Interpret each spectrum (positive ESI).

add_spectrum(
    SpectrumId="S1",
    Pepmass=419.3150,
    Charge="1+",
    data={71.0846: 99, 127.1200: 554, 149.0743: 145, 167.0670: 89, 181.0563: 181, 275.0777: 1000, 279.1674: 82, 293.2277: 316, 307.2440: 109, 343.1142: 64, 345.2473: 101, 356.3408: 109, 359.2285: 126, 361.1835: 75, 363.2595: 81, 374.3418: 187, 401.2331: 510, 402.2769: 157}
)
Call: Tentative composition C26H43O4+. A better scan would help confirm this. Much of the strong signal is not assigned to this ion. RT = 23.7 min

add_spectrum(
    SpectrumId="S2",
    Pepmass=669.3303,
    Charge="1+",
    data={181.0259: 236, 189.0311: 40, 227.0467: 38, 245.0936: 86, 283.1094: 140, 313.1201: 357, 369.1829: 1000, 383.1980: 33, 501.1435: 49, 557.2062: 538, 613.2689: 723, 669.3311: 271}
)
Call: Losses from the precursor: C4H8 to 613.2689. Candidate ion formulas, none certain: C41H46N2NaO5+ 0.14. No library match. RT = 23.8 min

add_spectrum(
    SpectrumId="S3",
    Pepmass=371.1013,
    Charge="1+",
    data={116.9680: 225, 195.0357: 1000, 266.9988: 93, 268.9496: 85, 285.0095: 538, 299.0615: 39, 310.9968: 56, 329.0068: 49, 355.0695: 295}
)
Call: Reads as siloxane background ion. Confidence 0.95. RT = 24.1 min

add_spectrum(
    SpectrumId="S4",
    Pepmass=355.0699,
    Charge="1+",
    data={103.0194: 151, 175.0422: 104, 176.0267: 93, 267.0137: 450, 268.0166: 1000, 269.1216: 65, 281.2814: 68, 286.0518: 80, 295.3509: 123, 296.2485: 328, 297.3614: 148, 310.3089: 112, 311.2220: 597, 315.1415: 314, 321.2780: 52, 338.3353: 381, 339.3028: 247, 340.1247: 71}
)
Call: Reads as siloxane background ion. A better scan would help confirm this. Confidence 0.93. RT = 24.2 min

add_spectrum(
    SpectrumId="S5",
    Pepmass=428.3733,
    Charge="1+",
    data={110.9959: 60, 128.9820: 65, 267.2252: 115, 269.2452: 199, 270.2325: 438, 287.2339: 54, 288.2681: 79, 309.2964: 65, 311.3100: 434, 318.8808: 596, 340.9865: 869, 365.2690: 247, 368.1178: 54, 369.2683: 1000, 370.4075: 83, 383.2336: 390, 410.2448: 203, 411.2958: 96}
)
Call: Tentative composition C25H50NO4+. Much of the strong signal is not assigned to this ion. RT = 24.3 min

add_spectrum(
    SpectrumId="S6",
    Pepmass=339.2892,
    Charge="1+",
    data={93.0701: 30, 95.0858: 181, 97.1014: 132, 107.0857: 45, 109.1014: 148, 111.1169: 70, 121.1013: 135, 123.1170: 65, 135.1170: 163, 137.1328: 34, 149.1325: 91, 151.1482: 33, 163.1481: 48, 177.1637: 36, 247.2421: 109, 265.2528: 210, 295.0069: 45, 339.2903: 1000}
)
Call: C21H39O3+; most likely C21H40O4 as [M+H-H2O]+. No structure assigned. Class: Glycerolipids. Confidence 0.84. RT = 24.3 min.
Fragment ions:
93.0701 C7H9+
95.0858 C7H11+
97.1014 C7H13+
107.0857 C8H11+
109.1014 C8H13+
111.1169 C8H15+
121.1013 C9H13+
123.1170 C9H15+
135.1170 C10H15+
137.1328 C10H17+
149.1325 C11H17+ (C10H22O3 lost)
151.1482 C11H19+ (C10H20O3 lost)
163.1481 C12H19+ (C9H20O3 lost)
177.1637 C13H21+ (C8H18O3 lost)
247.2421 C18H31+ (C3H8O3 lost)
265.2528 C18H33O+ (C3H6O2 lost)
339.2903 C21H39O3+ precursor

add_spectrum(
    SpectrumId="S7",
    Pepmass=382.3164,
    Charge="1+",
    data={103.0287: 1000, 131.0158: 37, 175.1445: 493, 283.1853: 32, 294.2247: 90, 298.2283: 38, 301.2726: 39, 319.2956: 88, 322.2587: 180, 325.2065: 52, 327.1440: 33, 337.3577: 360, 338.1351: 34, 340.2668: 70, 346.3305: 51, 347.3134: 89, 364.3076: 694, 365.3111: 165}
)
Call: Losses from the precursor: H2O to 364.3076. Formula: undetermined. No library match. RT = 24.4 min

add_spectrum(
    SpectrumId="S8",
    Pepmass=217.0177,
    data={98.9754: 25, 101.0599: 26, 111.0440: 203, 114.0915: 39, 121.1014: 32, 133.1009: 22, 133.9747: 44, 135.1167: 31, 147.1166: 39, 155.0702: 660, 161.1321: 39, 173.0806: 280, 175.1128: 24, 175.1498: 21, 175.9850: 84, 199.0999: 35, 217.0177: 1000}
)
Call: Fragments with one fitting formula: 111.0440 C6H7O2+. Formula: undetermined. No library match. RT = 24.5 min

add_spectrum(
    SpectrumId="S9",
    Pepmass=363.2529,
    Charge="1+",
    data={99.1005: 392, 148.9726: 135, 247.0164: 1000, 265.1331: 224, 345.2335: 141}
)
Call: Composition C22H35O4+; not identified further. A better scan would help confirm this. Much of the strong signal is not assigned to this ion. RT = 24.6 min

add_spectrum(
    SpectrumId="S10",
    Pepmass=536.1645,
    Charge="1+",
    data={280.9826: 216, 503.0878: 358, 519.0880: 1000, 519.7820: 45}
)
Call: Reads as siloxane background ion. A better scan would help confirm this. Confidence 0.93. RT = 24.7 min

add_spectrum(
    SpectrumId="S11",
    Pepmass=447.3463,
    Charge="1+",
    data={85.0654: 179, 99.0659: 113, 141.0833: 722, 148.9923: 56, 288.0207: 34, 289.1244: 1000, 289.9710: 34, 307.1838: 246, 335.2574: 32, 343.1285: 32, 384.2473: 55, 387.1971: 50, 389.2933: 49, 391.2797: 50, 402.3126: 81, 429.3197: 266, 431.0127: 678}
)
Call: Tentative composition C28H47O4+. Much of the strong signal is not assigned to this ion. RT = 24.7 min

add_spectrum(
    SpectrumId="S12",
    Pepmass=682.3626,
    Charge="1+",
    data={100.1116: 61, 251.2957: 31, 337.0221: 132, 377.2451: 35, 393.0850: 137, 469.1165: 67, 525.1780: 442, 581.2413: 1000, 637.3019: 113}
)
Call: Fragments with one fitting formula: 100.1116 C6H14N+. Candidate ion formulas, none certain: C35H56NO10S+ 0.09. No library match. RT = 24.8 min

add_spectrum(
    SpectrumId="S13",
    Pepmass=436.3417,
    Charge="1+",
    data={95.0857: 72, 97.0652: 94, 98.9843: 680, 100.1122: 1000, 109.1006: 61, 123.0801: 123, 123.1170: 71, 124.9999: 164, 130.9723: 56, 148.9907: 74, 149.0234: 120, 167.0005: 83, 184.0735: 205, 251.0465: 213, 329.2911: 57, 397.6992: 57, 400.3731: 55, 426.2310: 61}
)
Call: Fragments with one fitting formula: 123.1170 C9H15+, 109.1006 C8H13+, 100.1122 C6H14N+, 97.0652 C6H9O+, 95.0857 C7H11+. Formula: undetermined. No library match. RT = 25.0 min

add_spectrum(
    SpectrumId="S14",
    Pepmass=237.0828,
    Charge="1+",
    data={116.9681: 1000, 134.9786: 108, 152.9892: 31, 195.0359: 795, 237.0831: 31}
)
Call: Probably not a sample metabolite as such: calcium adduct ion, CaC8H21O3S+. Confidence 0.93. RT = 25.0 min

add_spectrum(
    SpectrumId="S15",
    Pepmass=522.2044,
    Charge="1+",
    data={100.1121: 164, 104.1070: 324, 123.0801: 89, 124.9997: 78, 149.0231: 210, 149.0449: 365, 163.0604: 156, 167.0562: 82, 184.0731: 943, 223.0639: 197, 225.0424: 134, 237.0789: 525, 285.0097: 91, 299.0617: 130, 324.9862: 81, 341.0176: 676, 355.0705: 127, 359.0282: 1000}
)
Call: Fragments with one fitting formula: 167.0562 C6H7N4O2+, 163.0604 C6H11O5+, 104.1070 C5H14NO+, 100.1121 C6H14N+. Formula: undetermined. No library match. RT = 25.3 min

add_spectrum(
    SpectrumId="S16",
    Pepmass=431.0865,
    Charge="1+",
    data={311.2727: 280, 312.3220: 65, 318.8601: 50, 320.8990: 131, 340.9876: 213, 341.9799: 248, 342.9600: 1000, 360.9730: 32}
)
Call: Reads as inorganic or metal-containing ion. Confidence 0.80. RT = 25.7 min

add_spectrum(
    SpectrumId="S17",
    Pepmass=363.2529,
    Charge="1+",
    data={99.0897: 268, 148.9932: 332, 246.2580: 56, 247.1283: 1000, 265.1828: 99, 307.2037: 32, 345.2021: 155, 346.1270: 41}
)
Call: Composition C22H35O4+; not identified further. A better scan would help confirm this. Much of the strong signal is not assigned to this ion. RT = 25.7 min

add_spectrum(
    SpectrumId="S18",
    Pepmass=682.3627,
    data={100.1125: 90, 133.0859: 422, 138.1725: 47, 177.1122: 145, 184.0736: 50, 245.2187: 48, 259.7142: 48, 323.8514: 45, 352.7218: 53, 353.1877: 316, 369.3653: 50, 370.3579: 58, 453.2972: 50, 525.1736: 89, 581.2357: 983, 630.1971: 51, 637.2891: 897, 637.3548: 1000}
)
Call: Fragments with one fitting formula: 133.0859 C6H13O3+, 100.1125 C6H14N+. Formula: undetermined. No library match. RT = 25.9 min

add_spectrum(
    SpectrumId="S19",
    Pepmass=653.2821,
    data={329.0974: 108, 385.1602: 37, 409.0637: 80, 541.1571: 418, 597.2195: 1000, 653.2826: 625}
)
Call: Losses from the precursor: C4H8 to 597.2195. Candidate ion formulas, none certain: C29H49O14S+ 0.33. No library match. RT = 26.0 min

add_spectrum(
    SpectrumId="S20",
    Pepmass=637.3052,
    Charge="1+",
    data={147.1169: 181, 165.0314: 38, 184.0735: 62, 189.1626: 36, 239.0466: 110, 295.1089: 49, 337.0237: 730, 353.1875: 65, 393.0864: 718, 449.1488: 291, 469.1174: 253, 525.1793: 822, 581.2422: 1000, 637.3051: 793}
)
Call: Tentative composition C33H51O8P2+. Confidence 0.58. RT = 26.0 min.
Fragment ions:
147.1169 C11H15+
239.0466 C11H12O4P+
295.1089 C15H20O4P+
337.0237 C11H15O8P2+
353.1875 C19H30O4P+
393.0864 C15H23O8P2+
449.1488 C19H31O8P2+ (C14H20 lost)
469.1174 C21H27O8P2+ (C12H24 lost)
525.1793 C25H35O8P2+ (C8H16 lost)
581.2422 C29H43O8P2+ (C4H8 lost)
637.3051 C33H51O8P2+ precursor
Chance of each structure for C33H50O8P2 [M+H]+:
CC(C)(C)c1ccc(OP2(=O)OCC3(CO2)COP(=O)(Oc2ccc(C(C)(C)C)cc2C(C)(C)C)OC3)c(C(C)(C)C)c1 0.28
none of these 0.72

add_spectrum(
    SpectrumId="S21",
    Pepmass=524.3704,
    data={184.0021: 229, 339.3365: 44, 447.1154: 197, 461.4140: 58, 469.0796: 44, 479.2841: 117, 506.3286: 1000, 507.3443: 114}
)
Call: Tentative composition C26H55NO7P+. Much of the strong signal is not assigned to this ion. RT = 26.1 min

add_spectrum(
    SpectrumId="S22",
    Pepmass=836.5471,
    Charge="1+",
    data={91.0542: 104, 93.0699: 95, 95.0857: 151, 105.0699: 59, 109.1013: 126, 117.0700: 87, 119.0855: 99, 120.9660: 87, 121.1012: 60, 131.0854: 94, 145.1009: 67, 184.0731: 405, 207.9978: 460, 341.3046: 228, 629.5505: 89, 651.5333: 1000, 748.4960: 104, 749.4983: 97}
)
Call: Fragments with one fitting formula: 145.1009 C11H13+, 131.0854 C10H11+, 121.1012 C9H13+, 119.0855 C9H11+, 117.0700 C9H9+, 109.1013 C8H13+, 105.0699 C8H9+, 95.0857 C7H11+, 93.0699 C7H9+, 91.0542 C7H7+. Formula: undetermined. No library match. RT = 26.2 min

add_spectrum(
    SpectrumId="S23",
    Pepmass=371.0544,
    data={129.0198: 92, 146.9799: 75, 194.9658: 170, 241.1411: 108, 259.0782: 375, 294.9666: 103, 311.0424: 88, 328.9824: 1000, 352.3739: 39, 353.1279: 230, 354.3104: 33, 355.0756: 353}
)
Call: Reads as metal adduct ion. A better scan would help confirm this. Confidence 0.74. RT = 26.3 min

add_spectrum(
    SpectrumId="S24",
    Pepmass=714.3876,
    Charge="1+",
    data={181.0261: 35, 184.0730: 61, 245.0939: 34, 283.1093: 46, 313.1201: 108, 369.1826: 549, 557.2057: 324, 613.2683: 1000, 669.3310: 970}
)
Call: Losses from the precursor: C2H7N to 669.3310. Candidate ion formulas, none certain: C30H61NNaO16+ 0.19. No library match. RT = 26.5 min

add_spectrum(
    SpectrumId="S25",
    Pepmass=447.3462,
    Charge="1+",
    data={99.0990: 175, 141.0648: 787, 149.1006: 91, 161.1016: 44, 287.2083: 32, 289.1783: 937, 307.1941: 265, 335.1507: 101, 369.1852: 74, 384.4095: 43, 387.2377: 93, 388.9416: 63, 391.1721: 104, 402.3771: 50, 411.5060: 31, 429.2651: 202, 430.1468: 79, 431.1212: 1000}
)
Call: C28H47O4+; most likely C28H46O4 as [M+H]+. No structure assigned. Much of the strong signal is not assigned to this ion. RT = 26.5 min

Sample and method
Source: Mus musculus
Instrument: LTQ Orbitrap Velos Pro
Preparation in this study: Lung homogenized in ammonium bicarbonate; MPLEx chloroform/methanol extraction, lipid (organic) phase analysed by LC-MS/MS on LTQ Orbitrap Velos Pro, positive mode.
Run details: treatment: mock inoculation (PBS); material: lung; time: 1 days; method: lipidomics LC-MS/MS positive mode, LTQ Orbitrap Velos Pro
Data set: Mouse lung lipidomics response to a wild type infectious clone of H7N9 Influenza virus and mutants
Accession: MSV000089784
